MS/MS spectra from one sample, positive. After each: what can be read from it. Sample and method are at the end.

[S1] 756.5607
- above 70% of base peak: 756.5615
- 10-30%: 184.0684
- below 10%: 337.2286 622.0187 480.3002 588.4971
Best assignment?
Composition C40H79NNaO10+; not identified further. Another ion of the same compound would help confirm this. Elutes at 9.9 min.

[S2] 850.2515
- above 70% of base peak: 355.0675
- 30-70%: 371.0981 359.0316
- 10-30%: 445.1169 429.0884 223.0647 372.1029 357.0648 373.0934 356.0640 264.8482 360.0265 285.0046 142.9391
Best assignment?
Likely siloxane background ion. This scan alone may not settle the call. (p = 0.93). Elutes at 10.8 min.

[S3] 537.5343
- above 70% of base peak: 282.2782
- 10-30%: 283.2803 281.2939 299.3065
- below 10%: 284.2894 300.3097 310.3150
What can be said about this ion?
[M+H]+ of C34H68N2O2; a weak lead is N-[2-(hexadecanoylamino)ethyl]hexadecanamide, CCCCCCCCCCCCCCCC(=O)NCCNC(=O)CCCCCCCCCCCCCCC or something close to it. (p = 0.68). Elutes at 10.2 min.
Ranked candidates for C34H68N2O2 [M+H]+: N-[2-(hexadecanoylamino)ethyl]hexadecanamide, CCCCCCCCCCCCCCCC(=O)NCCNC(=O)CCCCCCCCCCCCCCC (0.68); other (0.32)
Peaks: 299.3065 C18H39N2O+; 282.2782 C18H36NO+; 281.2939 C18H37N2+

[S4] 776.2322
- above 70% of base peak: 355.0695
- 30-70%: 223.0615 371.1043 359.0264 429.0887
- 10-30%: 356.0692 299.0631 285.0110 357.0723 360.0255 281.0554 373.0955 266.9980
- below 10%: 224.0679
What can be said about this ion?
Likely siloxane background ion. (p = 0.95). Elutes at 10.2 min.

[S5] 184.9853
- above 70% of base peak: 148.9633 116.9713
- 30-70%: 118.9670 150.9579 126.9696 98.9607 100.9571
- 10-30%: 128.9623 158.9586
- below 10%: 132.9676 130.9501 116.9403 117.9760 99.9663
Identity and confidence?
Likely inorganic or metal-containing ion. (p = 0.80). Elutes at 13.4 min.

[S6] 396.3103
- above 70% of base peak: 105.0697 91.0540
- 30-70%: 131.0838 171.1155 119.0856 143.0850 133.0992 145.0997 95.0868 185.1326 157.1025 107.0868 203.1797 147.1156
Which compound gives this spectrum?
Tentatively the lipid MG 20:4 (C23H38O4, [M+NH4]+). (p = 0.56). Elutes at 7.8 min.
Peaks: 203.1797 C15H23+; 185.1326 C14H17+; 171.1155 C13H15+; 147.1156 C11H15+; 145.0997 C11H13+; 143.0850 C11H11+; 119.0856 C9H11+; 105.0697 C8H9+; 95.0868 C7H11+; 91.0540 C7H7+

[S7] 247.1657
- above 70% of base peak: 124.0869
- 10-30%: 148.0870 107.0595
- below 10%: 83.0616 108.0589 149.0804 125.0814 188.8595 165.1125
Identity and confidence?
Tentative composition C12H19N6+. (p = 0.74). Elutes at 13.3 min.
Peaks: 148.0870 C8H10N3+; 124.0869 C6H10N3+; 107.0595 C6H7N2+; 83.0616 C4H7N2+

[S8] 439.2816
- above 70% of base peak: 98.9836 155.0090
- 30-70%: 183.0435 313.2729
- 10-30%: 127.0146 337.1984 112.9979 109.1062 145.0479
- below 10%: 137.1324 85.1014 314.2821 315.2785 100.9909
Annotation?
[M+H]+ of C21H43O7P; a weak lead is CCCCCCCCCCCCCCCC(=O)OCC(O)COP(=O)(O)OCC or something close to it. (p = 0.64). Elutes at 7.8 min.
Ranked candidates for C21H43O7P [M+H]+: CCCCCCCCCCCCCCCC(=O)OCC(O)COP(=O)(O)OCC (0.64); CCCCCCCCCCCCCCCC(=O)OCC(O)COP(=O)(OC)OC (0.07); other (0.29)
Peaks: 313.2729 C19H37O3+; 155.0090 C3H8O5P+; 145.0479 C6H9O4+; 137.1324 C10H17+; 127.0146 C2H8O4P+; 98.9836 H4O4P+; 85.1014 C6H13+

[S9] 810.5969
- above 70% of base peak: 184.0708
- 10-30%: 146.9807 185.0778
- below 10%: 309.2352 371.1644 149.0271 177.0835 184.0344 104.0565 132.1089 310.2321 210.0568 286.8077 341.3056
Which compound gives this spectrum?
Composition C46H85NO8P+; not identified further. This scan alone may not settle the call. Elutes at 9.6 min.

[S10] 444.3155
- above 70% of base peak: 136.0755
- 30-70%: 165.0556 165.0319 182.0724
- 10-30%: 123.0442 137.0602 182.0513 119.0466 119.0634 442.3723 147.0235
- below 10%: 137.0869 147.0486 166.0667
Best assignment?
No confident match or formula. Elutes at 7.5 min.

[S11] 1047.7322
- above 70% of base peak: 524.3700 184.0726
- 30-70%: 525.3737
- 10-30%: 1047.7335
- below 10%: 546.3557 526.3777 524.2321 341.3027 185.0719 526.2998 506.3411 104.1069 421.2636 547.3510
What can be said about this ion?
Tentative composition C52H109N2O14P2+. Some main peaks are unassigned, so the spectrum may be mixed. Elutes at 7.3 min.

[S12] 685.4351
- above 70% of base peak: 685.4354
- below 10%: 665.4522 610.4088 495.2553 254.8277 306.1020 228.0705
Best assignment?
Tentative composition C42H63NaO4P+. Another ion of the same compound would help confirm this. Elutes at 11.8 min.

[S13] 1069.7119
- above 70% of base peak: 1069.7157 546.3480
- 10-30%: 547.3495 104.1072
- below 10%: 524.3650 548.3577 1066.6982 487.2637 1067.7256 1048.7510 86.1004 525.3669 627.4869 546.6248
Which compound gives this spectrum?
Composition C52H108N2NaO14P2+; not identified further. Elutes at 7.4 min.

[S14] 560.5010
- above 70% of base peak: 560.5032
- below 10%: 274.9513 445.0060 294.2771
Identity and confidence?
Composition C34H67NNaO3+; not identified further. Another ion of the same compound would help confirm this. Elutes at 12.1 min.

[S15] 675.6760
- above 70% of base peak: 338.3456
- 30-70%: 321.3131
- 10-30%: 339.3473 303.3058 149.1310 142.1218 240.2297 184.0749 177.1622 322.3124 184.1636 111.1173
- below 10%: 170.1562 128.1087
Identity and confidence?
Composition C44H87N2O2+; not identified further. Elutes at 9.7 min.

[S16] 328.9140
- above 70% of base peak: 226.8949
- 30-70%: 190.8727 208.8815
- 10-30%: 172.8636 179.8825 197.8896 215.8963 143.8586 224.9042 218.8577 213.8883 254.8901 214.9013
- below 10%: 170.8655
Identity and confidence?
Likely inorganic or metal-containing ion. (p = 0.80). Elutes at 13.8 min.

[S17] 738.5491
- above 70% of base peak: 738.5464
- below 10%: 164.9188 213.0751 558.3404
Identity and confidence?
Composition C40H77NNaO9+; not identified further. Another ion of the same compound would help confirm this. Elutes at 10.4 min.

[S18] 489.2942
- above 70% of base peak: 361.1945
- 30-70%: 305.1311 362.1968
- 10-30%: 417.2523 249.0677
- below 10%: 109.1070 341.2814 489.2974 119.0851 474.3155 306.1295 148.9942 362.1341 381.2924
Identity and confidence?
Tentative composition C23H47NaO7P+. Another ion of the same compound would help confirm this. Some main peaks are unassigned, so the spectrum may be mixed. Elutes at 9.5 min.

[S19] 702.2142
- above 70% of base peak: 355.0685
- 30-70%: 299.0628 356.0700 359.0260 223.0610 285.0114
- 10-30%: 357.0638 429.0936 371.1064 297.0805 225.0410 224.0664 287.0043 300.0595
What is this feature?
Likely siloxane background ion. (p = 0.95). Elutes at 9.7 min.

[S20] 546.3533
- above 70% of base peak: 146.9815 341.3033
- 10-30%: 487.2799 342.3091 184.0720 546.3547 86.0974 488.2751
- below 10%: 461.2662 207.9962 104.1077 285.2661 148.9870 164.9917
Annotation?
Likely the lipid LPC 18:0 (C26H54NO7P, [M+Na]+). (p = 0.75). Elutes at 7.3 min.
Peaks: 546.3547 C26H54NNaO7P+ (precursor); 488.2751 C22H44NNaO7P+; 487.2799 C23H45NaO7P+; 341.3033 C21H41O3+; 164.9917 C2H7NaO5P+; 146.9815 C2H5NaO4P+; 104.1077 C5H14NO+; 86.0974 C5H12N+

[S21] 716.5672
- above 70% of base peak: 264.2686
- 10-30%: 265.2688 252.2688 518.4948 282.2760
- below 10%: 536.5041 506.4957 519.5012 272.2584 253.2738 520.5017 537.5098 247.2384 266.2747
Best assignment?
Likely the lipid HexCer 34:1;O3 (C40H77NO9, [M+H]+). (p = 0.72). Elutes at 10.4 min.
Peaks: 536.5041 C34H66NO3+; 518.4948 C34H64NO2+; 506.4957 C33H64NO2+; 272.2584 C16H34NO2+; 264.2686 C18H34N+; 252.2688 C17H34N+

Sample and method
Sample origin: Mus musculus
Instrument: maXis
Material: jejunum
Method: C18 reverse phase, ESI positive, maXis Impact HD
Extract: methanol-water (7:3)
Background: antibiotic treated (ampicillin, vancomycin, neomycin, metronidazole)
Treatment: gavage of Glycocholic acid
Health: healthy
Title: Antibiotic Mice All Tissue
Accession: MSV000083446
